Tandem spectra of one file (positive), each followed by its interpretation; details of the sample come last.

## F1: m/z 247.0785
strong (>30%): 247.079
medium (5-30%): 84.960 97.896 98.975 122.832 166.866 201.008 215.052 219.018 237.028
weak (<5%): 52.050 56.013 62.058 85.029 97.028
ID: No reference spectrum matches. Formula: undetermined. Losses from the precursor: CH4O to 215.052. By mass alone: 97.028 C5H5O2+, 85.029 C4H5O2+, 56.013 C2H2NO+. Elutes at 0.4 min.

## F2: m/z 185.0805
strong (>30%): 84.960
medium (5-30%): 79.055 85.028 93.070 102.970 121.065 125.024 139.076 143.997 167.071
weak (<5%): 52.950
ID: The ion is C9H13O4+. Some main peaks are unassigned, so the spectrum may be mixed. Elutes at 0.7 min.

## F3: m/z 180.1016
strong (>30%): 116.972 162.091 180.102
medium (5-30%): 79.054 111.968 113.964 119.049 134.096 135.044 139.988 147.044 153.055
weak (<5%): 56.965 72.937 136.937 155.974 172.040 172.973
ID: Ion C10H14NO2+, likely [M+H]+ of C10H13NO2; structure open. Elutes at 0.5 min.

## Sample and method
Instrument: Q Exactive
Preparation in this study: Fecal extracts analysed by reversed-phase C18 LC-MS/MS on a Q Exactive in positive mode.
This injection: run type: medium control
Data set: ONR Primary - Rat - fecal
Tags: ONR, Stool, metabolomics, sleep, GNPS
Repository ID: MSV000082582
